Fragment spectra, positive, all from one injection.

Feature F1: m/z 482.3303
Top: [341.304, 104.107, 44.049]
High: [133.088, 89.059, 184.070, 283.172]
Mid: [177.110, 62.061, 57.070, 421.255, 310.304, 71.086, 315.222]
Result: Low-mass fragments fit 104.107 C5H14NO+, 89.059 C4H9O2+, 71.086 C5H11+, 62.061 C2H8NO+, 57.070 C4H9+, 44.049 C2H6N+. Often a marker: 104.107 (choline), 89.059 (polyethylene glycol unit); isomers are possible. No confident formula. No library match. RT = 821 s

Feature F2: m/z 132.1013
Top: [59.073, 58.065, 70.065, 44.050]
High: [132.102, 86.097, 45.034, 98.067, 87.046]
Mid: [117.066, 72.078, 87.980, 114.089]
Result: C6H14NO2+; most likely C6H13NO2 as [M+H]+. No structure assigned. RT = 831 s.
Fragment ions: 132.102: precursor; 86.097: C5H12N+ (CH2O2 lost); 70.065: C4H8N+ (C2H6O2 lost); 58.065: C3H8N+ (C3H6O2 lost); 45.034: C2H5O+ (C4H9NO lost); 44.050: C2H6N+ (C4H8O2 lost)

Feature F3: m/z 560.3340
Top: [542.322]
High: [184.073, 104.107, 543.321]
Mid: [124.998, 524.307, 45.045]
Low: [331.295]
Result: Likely the lipid LPC 20:4;O (C28H50NO8P, [M+H]+). RT = 835 s.
Fragment ions: 542.322: C28H49NO7P+ (H2O lost); 184.073: C5H15NO4P+; 104.107: C5H14NO+

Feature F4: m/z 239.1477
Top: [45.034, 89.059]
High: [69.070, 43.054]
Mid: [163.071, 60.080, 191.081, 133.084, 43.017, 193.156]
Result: [M+H]+ of C10H22O6, probably pentaethylene glycol, OCCOCCOCCOCCOCCO. RT = 839 s.
Fragment ions: 89.059: C4H9O2+ (C6H14O4 lost); 69.070: C5H9+ (C5H14O6 lost); 45.034: C2H5O+ (C8H18O5 lost); 43.054: C3H7+ (C7H16O6 lost); 43.017: C2H3O+ (C8H20O5 lost)
Structure candidates for C10H22O6 [M+H]+, most likely first: pentaethylene glycol, OCCOCCOCCOCCOCCO 0.74; other 0.26

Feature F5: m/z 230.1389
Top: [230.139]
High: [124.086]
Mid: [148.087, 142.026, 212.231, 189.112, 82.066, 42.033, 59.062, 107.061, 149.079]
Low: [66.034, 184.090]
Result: Best ion formula, uncertain: C12H16N5+. RT = 840 s.
Fragment ions: 230.139: precursor; 189.112: C10H13N4+ (C2H3N lost); 148.087: C8H10N3+ (C4H6N2 lost); 124.086: C6H10N3+ (C6H6N2 lost); 107.061: C6H7N2+ (C6H9N3 lost); 82.066: C5H8N+ (C7H8N4 lost); 66.034: C4H4N+ (C8H12N4 lost); 42.033: C2H4N+ (C10H12N4 lost)

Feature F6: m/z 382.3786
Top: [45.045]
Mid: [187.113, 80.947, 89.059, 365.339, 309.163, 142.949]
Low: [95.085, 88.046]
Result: Low-mass fragments fit 89.059 C4H9O2+. Formula candidates: C23H48N3O+ (53% of fragment height). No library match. RT = 841 s

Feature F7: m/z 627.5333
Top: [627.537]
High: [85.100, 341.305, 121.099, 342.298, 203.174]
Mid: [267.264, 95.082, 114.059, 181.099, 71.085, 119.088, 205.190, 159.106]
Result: Best ion formula, uncertain: C41H71O4+. The call may need more than this one scan. RT = 841 s

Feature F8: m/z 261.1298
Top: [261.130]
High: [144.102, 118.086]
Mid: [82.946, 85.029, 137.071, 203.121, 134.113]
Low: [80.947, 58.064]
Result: Best ion formula, uncertain: C10H22NaO6+. This ion alone may not settle the call. RT = 847 s

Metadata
Organism or sample type: Homo sapiens
Instrument: 6545 Q-TOF LC/MS
Sample: dose: 12 uL injection
Dataset: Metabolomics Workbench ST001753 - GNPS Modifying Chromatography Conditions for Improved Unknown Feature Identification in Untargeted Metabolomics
